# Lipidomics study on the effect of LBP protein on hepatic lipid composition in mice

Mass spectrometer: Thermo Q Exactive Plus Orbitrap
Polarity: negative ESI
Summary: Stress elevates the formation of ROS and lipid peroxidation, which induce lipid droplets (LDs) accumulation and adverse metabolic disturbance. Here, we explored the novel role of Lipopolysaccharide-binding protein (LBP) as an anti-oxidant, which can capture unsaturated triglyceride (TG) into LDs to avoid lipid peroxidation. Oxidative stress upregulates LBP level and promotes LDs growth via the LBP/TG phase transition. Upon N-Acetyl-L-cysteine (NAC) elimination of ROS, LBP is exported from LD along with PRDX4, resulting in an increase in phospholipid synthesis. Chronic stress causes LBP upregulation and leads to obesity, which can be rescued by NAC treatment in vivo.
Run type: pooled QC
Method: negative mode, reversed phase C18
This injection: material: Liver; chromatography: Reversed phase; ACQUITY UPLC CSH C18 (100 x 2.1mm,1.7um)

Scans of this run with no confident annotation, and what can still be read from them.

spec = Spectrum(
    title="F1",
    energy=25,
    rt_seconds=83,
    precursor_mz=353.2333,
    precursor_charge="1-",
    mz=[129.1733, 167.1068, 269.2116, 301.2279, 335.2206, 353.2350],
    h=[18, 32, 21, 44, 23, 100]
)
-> Best ion formula, uncertain: C20H33O5-.

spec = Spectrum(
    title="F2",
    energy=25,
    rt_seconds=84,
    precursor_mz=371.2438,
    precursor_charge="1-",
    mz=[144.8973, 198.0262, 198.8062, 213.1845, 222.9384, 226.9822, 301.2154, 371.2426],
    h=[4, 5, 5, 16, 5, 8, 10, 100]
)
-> Best ion formula, uncertain: C20H35O6-. This scan alone may not settle the call.

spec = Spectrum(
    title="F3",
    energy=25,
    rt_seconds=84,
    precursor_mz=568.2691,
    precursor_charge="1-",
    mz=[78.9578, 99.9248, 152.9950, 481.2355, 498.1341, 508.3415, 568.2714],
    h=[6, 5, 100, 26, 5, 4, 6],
    assignment=["", "", "C3H6O5P-", "C25H38O7P- (C3H5NO2 lost)", "", "", "C28H43NO9P- (precursor)"]
)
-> Best ion formula, uncertain: C28H43NO9P-. Another ion of the same compound would help confirm this. Confidence 0.79.

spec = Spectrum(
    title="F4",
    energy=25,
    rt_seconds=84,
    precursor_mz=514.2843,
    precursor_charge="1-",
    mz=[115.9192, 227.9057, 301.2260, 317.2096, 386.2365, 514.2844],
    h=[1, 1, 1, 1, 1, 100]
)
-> Best ion formula, uncertain: C26H44NO7S-. This scan alone may not settle the call.

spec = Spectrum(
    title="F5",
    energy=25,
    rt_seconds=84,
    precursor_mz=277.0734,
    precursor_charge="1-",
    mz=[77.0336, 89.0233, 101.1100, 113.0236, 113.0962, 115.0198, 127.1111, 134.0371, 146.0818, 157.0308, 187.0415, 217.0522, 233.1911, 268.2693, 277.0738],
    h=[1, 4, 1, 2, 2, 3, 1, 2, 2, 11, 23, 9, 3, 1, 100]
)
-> Precursor loses C2H4O2 to 217.0522, C6H10O5 to 115.0198. No confident formula. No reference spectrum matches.

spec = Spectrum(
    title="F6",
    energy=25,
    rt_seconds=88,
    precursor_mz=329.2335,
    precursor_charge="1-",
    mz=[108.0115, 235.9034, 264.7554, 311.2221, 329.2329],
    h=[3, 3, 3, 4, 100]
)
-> Ion C18H33O5-, likely [M-H]- of C18H34O5; structure open.

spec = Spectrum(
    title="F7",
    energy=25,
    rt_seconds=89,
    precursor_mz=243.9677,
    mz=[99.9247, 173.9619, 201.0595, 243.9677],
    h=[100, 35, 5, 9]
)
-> Reads as inorganic or metal-containing ion. Confidence 0.80.

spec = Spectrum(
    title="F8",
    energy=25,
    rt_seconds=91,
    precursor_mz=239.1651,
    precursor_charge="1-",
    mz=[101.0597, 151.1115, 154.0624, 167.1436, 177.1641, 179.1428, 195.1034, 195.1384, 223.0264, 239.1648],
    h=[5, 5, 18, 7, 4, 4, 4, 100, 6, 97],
    assignment=["C5H9O2-", "", "C8H10O3-•", "C11H19O- (C3H4O2 lost)", "C13H21- (CH2O3 lost)", "", "C11H15O3- (C3H8 lost)", "C12H19O2- (C2H4O lost)", "", "C14H23O3- (precursor)"]
)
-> Ion C14H23O3-, likely [M-H]- of C14H24O3; structure open. Confidence 0.79.
Chance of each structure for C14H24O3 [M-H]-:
  4-hydroxy-5-methyl-3-nonylideneoxolan-2-one, CCCCCCCCC=C1C(=O)OC(C)C1O (0.12)
  other (0.88)

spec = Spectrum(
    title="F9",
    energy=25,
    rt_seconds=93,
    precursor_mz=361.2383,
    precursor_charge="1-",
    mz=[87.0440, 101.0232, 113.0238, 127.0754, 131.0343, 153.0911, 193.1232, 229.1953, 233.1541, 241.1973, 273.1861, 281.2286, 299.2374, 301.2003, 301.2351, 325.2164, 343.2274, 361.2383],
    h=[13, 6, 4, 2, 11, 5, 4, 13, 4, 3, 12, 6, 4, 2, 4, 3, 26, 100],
    assignment=["", "", "C5H5O3-", "C7H11O2-", "C5H7O4-", "C9H13O2-", "C12H17O2-", "C17H25-", "C15H21O2-", "", "C18H25O2- (C4H8O2 lost)", "", "C21H31O- (CH2O3 lost)", "", "", "C22H29O2- (2 H2O lost)", "C22H31O3- (H2O lost)", "C22H33O4- (precursor)"]
)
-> Tentatively the lipid FA 22:5;O2 (C22H34O4, [M-H]-). Confidence 0.61.

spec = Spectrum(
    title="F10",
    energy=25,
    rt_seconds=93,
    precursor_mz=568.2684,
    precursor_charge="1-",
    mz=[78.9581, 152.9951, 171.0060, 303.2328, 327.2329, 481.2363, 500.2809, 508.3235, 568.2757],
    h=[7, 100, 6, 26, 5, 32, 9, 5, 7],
    assignment=["O3P-", "C3H6O5P-", "C3H8O6P-", "C20H31O2-", "C22H31O2-", "C25H38O7P- (C3H5NO2 lost)", "", "", ""]
)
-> Best ion formula, uncertain: C28H43NO9P-. Confidence 0.75.

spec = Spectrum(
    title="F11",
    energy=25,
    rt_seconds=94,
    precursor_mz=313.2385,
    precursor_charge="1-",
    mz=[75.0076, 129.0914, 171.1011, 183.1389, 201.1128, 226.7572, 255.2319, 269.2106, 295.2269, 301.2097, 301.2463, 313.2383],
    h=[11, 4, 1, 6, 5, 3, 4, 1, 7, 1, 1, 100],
    assignment=["", "C7H13O2-", "", "C11H19O2-", "C10H17O4-", "", "C16H31O2- (C2H2O2 lost)", "", "C18H31O3- (H2O lost)", "", "", "C18H33O4- (precursor)"]
)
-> Ion C18H33O4-, likely [M-H]- of C18H34O4; structure open. Confidence 0.91.

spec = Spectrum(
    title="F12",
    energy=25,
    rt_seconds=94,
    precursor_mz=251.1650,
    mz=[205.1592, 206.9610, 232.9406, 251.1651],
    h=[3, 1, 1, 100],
    assignment=["C14H21O- (CH2O2 lost)", "", "", "C15H23O3- (precursor)"]
)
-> The ion is C15H23O3-. This scan alone may not settle the call. Confidence 0.93.

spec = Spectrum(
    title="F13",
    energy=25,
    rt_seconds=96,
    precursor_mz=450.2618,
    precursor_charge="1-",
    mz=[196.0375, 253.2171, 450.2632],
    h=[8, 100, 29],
    assignment=["C5H11NO5P-", "C16H29O2-", "C21H41NO7P- (precursor)"]
)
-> Tentatively the lipid LPE 16:1 (C21H42NO7P, [M-H]-). Confidence 0.64.

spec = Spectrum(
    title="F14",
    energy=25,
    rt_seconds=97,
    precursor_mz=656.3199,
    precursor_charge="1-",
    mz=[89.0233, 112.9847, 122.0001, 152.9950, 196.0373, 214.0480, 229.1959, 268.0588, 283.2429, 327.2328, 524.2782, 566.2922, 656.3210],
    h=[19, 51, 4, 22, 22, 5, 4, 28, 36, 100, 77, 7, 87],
    assignment=["", "C2H2NaO4-", "", "", "", "", "C17H25-", "", "C21H31-", "C22H31O2-", "C27H43NO7P-", "", "C30H52NNaO11P- (precursor)"]
)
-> Best ion formula, uncertain: C30H52NNaO11P-. Another ion of the same compound would help confirm this. Confidence 0.83.

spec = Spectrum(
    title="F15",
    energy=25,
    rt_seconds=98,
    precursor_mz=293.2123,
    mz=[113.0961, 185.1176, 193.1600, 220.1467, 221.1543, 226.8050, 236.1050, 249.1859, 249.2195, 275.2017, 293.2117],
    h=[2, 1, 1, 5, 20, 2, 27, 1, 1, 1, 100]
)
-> Ion C18H29O3-, likely [M-H]- of C18H30O3; structure open.
